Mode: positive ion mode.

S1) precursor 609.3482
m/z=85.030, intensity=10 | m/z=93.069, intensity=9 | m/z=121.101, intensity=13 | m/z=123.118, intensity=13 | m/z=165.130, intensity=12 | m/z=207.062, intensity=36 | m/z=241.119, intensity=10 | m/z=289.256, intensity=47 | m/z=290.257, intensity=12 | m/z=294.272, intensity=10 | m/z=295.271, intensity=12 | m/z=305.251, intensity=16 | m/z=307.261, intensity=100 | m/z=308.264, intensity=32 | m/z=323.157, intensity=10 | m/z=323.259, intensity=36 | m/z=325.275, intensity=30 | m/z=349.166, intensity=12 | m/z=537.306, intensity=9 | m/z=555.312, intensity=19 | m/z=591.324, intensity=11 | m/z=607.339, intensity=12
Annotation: Neutral losses: 3 H2O to 555.312. Fragments with one fitting formula: 121.101 C9H13+, 85.030 C4H5O2+. RT = 3.6 min

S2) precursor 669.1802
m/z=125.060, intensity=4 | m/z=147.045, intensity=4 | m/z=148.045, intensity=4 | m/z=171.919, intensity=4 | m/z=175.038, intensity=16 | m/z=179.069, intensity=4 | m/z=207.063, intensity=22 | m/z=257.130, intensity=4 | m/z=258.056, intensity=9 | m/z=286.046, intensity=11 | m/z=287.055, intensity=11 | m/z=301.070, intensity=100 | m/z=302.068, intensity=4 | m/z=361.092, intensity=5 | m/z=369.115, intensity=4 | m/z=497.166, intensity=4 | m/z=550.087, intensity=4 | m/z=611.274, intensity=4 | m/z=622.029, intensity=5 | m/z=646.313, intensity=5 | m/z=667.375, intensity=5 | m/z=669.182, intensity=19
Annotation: C33H33O15+; most likely C33H32O15 as [M+H]+. No structure assigned. Class: Flavonoids. RT = 3.7 min.
Chance of each structure for C33H32O15 [M+H]+: COc1cc(-c2cc(=O)c3c(O)cc(OC4OC(COC(=O)C=Cc5cc(OC)c(O)c(OC)c5)C(O)C(O)C4O)cc3o2)ccc1O (in silico): 15%; COc1cc(C=CC(=O)OCC2OC(Oc3cc4oc(-c5ccc(O)cc5)cc(=O)c4c(O)c3OC)C(O)C(O)C2O)cc(OC)c1O: 5%; COc1cc(C=CC(=O)OCC2OC(Oc3cc(OC)c4c(=O)cc(-c5ccc(O)c(O)c5)oc4c3)C(O)C(O)C2O)cc(OC)c1O (in silico): 4%; something else: 76%
Peaks: 669.182 = C33H33O15+ (precursor); 361.092 = C18H17O8+; 301.070 = C16H13O6+; 287.055 = C15H11O6+; 179.069 = C10H11O3+; 175.038 = C10H7O3+; 147.045 = C9H7O2+; 125.060 = C7H9O2+

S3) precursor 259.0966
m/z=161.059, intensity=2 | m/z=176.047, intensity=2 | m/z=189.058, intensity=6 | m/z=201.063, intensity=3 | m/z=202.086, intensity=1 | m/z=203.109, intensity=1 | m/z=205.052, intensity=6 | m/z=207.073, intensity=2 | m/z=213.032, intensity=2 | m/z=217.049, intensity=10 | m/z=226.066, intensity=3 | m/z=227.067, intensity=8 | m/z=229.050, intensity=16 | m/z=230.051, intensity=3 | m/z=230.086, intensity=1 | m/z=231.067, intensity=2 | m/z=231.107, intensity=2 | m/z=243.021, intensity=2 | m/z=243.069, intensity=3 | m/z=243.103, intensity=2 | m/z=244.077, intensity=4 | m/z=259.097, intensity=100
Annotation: C15H15O4+; most likely C15H14O4 as [M+H]+. No structure assigned. RT = 3.7 min

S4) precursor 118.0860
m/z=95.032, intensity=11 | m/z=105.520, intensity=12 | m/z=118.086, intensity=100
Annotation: Composition C5H12NO2+; not identified further. This scan alone may not settle the call. RT = 3.7 min

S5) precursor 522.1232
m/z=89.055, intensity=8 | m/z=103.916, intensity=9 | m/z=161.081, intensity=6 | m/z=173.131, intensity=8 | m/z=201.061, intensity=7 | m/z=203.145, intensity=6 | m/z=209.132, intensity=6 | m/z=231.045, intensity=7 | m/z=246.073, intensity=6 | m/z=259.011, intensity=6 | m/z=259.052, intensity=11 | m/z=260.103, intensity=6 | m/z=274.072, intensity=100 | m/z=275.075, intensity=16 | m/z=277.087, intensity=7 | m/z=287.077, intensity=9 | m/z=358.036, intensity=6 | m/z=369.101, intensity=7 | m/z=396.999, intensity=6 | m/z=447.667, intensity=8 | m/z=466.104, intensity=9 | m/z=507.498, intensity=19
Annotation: Tentative formulas, best first: C18H29NNaO13S+ (80% of fragment height); C16H29NO16P+ (75% of fragment height). RT = 3.7 min

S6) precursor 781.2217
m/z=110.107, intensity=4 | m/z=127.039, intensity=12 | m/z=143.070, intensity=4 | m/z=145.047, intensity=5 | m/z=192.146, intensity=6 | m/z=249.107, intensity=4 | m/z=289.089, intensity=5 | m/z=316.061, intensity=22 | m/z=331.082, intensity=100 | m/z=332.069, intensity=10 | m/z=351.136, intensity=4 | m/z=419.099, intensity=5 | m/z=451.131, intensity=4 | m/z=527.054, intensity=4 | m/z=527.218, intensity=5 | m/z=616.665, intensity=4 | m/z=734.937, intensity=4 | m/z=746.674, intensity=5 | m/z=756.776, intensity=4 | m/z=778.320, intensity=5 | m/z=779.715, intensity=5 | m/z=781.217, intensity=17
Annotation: Tentative composition C35H41O20+. This scan alone may not settle the call. RT = 3.8 min.
Peaks: 781.217 = C35H41O20+ (precursor); 527.054 = C17H19O19+; 351.136 = C25H19O2+; 331.082 = C17H15O7+; 289.089 = C12H17O8+; 127.039 = C6H7O3+

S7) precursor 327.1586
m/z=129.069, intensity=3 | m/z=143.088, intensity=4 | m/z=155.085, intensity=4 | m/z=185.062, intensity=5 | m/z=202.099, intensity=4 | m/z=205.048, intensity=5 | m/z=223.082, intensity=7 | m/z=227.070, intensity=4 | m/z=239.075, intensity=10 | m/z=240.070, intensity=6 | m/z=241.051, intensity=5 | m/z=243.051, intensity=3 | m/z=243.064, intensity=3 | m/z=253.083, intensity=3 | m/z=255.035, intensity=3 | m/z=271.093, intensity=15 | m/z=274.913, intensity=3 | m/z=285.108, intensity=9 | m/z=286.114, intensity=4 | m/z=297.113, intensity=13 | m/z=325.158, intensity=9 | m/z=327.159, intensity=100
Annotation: Tentative composition C20H23O4+. RT = 3.8 min

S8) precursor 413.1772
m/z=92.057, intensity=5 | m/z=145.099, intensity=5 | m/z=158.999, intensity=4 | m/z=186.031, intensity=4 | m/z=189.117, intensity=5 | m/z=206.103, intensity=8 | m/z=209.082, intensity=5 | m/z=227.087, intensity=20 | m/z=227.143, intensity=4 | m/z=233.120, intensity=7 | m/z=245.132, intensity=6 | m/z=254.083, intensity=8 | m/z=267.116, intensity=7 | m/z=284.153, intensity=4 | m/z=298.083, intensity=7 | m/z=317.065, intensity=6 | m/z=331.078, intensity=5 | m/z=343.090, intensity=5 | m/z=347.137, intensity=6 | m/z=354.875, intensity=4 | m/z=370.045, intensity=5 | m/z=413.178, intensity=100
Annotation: Tentative composition C20H29O9+. This scan alone may not settle the call. RT = 3.8 min

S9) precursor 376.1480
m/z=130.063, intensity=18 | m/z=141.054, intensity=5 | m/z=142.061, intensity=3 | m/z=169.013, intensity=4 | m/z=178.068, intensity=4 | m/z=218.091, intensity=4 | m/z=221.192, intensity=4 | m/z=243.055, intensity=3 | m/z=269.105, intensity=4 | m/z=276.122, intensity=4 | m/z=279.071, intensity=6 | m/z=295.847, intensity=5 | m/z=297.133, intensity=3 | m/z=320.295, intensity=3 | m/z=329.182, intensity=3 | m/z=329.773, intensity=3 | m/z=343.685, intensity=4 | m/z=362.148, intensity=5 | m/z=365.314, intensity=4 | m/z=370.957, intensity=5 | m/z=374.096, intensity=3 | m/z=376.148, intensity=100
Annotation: Tentative composition C18H22N3O6+. This scan alone may not settle the call. RT = 3.9 min

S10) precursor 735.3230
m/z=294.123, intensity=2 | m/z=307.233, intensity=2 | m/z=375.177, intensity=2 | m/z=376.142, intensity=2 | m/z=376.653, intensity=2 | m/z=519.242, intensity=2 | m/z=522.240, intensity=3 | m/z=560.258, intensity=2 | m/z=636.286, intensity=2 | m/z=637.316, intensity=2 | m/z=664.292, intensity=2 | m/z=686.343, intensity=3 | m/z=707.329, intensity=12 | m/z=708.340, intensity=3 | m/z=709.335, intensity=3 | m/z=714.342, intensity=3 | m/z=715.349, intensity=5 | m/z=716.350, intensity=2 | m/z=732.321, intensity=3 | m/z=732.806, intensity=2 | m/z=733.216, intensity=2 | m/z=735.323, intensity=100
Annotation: [M+Na]+ of C37H44N8O7; a weak lead is Citrusin II, CC1NC(=O)C2CCCN2C(=O)CNC(=O)CNC(=O)C(Cc2c[nH]c3ccccc23)NC(=O)C(Cc2ccccc2)NC(=O)C2CCCN2C1=O or something close to it. This scan alone may not settle the call. RT = 3.9 min.
Peaks: 735.323 = C37H44N8NaO7+ (precursor); 707.329 = C36H44N8NaO6+; 664.292 = C36H38N7O6+

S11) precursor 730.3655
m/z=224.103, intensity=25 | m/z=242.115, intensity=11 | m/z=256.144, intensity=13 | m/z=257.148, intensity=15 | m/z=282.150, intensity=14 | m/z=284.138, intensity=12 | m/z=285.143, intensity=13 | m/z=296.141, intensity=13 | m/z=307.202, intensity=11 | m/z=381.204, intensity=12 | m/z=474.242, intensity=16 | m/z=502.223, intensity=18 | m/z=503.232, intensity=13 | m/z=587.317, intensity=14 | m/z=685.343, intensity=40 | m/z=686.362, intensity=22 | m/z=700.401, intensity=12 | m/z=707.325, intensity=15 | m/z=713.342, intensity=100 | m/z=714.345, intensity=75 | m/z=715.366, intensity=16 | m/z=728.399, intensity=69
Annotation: Tentative composition C37H48N9O7+. Another ion of the same compound would help confirm this. RT = 4.0 min.
Peaks: 713.342 = C37H45N8O7+; 685.343 = C36H45N8O6+; 307.202 = C17H27N2O3+; 256.144 = C15H18N3O+; 224.103 = C10H14N3O3+

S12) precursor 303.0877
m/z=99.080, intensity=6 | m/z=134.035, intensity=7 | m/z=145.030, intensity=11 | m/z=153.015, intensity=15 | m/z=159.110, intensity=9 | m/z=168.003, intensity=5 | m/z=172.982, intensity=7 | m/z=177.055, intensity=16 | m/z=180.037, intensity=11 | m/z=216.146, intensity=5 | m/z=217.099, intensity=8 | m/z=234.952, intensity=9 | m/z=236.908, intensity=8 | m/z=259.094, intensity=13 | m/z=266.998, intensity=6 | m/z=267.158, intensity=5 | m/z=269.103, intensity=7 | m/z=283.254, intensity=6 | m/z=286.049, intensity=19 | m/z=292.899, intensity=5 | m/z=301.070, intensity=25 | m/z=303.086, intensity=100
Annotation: Tentative composition C16H15O6+. RT = 4.1 min

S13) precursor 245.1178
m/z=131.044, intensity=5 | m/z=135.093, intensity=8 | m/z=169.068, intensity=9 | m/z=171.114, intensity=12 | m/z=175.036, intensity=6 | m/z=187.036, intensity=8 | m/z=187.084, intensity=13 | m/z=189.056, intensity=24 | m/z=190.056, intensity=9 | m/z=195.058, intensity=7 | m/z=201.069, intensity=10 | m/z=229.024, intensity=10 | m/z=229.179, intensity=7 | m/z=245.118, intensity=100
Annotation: C15H17O3+; most likely C15H16O3 as [M+H]+. No structure assigned. RT = 4.1 min

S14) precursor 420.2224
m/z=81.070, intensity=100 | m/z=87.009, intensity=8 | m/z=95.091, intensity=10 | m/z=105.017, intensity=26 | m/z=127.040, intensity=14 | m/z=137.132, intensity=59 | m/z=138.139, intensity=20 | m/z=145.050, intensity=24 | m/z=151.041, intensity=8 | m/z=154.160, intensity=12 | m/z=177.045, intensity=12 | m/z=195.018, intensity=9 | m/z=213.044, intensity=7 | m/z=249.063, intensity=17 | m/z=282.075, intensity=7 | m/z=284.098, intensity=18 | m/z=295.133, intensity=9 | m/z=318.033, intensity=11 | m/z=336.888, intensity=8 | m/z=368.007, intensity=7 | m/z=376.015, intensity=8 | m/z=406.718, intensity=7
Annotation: Tentative composition C19H34NO9+. RT = 4.1 min.
Chance of each structure for C19H30O9 [M+NH4]+: C=CC(C)(CCC=C(C)C)OC1OC(COC(=O)CC(=O)O)C(O)C(O)C1O: 32%; CC(C)=CCCC(C)=CCOC1OC(COC(=O)CC(=O)O)C(O)C(O)C1O: 13%; something else: 55%
Peaks: 284.098 = C9H18NO9+; 154.160 = C10H20N+; 145.050 = C6H9O4+; 137.132 = C10H17+; 127.040 = C6H7O3+; 105.017 = C3H5O4+; 87.009 = C3H3O3+; 81.070 = C6H9+

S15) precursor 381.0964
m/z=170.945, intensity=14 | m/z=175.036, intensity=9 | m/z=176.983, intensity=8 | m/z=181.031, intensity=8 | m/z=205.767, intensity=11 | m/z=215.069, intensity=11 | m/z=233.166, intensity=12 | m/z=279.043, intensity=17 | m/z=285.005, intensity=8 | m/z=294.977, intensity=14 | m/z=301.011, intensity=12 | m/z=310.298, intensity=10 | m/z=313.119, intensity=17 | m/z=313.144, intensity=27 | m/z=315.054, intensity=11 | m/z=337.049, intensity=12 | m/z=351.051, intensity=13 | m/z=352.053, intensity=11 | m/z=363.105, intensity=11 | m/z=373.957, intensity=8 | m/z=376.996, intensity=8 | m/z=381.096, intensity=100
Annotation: Tentative composition C19H18NaO7+. This scan alone may not settle the call. RT = 4.1 min

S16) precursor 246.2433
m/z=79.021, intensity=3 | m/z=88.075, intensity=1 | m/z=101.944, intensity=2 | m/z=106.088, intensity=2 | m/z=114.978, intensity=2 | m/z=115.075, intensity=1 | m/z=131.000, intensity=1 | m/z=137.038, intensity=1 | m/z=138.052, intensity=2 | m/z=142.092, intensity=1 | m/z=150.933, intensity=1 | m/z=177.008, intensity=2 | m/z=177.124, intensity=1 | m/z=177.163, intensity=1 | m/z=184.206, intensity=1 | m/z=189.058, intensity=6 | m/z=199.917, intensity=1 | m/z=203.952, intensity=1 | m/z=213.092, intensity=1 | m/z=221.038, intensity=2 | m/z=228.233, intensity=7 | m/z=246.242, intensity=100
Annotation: Composition C14H32NO2+; not identified further. RT = 4.2 min

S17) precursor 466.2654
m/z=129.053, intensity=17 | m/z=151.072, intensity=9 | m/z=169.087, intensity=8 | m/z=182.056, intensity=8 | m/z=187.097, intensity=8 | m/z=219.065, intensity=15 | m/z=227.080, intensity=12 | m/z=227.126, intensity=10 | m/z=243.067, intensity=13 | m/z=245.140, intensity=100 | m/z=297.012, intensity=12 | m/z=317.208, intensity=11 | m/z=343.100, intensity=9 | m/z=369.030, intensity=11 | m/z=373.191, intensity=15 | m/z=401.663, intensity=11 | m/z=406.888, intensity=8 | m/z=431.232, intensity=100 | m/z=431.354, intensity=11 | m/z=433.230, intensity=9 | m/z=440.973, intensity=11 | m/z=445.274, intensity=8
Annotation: Composition C21H40NO10+; not identified further. This scan alone may not settle the call. RT = 4.2 min

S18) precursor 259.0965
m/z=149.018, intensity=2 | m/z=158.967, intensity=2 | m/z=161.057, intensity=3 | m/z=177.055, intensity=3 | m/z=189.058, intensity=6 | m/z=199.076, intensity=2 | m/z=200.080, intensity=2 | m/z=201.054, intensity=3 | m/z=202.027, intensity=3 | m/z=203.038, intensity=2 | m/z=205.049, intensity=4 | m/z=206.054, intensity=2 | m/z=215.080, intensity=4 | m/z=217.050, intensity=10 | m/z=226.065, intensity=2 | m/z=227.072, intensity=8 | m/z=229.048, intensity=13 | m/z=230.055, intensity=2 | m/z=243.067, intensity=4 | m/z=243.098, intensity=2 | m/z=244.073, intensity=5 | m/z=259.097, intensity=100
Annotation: C15H15O4+; most likely C15H14O4 as [M+H]+. No structure assigned. RT = 4.2 min.
Chance of each structure for C15H14O4 [M+H]+: Xanthoxyletin, COc1c2c(cc3oc(=O)ccc13)OC(C)(C)C=C2: 24%; 5-Methoxyseselin, COc1cc2c(c3oc(=O)ccc13)C=CC(C)(C)O2: 7%; something else: 69%
Peaks: 259.097 = C15H15O4+ (precursor); 229.048 = C13H9O4+; 227.072 = C14H11O3+; 217.050 = C12H9O4+; 205.049 = C11H9O4+; 201.054 = C12H9O3+; 199.076 = C13H11O2+; 177.055 = C10H9O3+

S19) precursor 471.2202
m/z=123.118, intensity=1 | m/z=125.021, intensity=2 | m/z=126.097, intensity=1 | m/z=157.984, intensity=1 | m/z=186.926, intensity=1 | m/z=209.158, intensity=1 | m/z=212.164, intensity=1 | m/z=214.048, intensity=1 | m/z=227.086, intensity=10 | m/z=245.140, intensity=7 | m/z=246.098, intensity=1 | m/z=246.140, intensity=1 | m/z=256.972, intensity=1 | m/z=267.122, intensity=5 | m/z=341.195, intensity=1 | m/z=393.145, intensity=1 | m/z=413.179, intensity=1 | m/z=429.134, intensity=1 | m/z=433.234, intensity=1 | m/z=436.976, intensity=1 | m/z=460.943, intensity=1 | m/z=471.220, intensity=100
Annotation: C21H36NaO10+; most likely C21H36O10 as [M+Na]+. No structure assigned. This scan alone may not settle the call. RT = 4.3 min.
Peaks: 471.220 = C21H36NaO10+ (precursor); 227.086 = C18H11+; 125.021 = C4H6NaO3+; 123.118 = C9H15+

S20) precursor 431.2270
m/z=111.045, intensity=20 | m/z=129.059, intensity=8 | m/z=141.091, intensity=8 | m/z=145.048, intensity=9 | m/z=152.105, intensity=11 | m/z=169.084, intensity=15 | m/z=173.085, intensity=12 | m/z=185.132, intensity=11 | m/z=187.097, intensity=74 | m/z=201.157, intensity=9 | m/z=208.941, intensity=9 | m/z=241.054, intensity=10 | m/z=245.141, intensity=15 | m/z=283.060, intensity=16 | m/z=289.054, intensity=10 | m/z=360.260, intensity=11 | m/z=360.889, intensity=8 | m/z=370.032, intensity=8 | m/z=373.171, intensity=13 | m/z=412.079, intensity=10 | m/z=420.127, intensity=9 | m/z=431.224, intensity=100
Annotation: Tentative composition C21H35O9+. RT = 4.3 min

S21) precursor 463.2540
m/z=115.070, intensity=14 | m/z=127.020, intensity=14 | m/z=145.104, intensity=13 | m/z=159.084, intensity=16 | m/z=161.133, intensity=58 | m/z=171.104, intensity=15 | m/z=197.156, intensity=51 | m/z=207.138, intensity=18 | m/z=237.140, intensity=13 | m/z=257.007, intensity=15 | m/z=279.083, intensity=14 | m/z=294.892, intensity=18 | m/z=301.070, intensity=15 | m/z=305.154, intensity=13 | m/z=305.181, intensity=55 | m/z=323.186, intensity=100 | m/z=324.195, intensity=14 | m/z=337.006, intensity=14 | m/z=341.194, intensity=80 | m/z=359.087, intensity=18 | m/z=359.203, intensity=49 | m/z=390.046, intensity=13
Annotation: Fragments with one fitting formula: 161.133 C12H17+. RT = 4.4 min

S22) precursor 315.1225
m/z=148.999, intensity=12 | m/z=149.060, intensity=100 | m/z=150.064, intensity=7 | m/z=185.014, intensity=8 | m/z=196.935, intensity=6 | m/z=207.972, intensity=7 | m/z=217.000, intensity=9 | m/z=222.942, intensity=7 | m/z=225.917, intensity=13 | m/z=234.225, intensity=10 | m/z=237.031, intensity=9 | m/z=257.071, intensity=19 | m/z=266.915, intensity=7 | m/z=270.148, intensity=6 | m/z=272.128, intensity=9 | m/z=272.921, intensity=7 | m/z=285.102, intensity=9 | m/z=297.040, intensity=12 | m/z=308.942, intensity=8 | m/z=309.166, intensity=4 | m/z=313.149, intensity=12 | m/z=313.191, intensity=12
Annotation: C18H19O5+; most likely C18H18O5 as [M+H]+. No structure assigned. This scan alone may not settle the call. RT = 4.4 min.
Chance of each structure for C18H18O5 [M+H]+: Diethylene glycol dibenzoate, O=C(OCCOCCOC(=O)c1ccccc1)c1ccccc1: 12%; something else: 88%
Peaks: 149.060 = C9H9O2+

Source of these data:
Species: Citrus sinensis
Acquired on: maXis 4G
Preparation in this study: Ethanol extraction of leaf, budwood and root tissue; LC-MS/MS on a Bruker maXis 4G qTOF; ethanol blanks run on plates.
Material: Leaf
Health: Sick
Strain: Hamlin scion
Setting: orchard grove
Extract: ethanol
Disease rating: 3.5
Genotype: rootstock Swingle
Data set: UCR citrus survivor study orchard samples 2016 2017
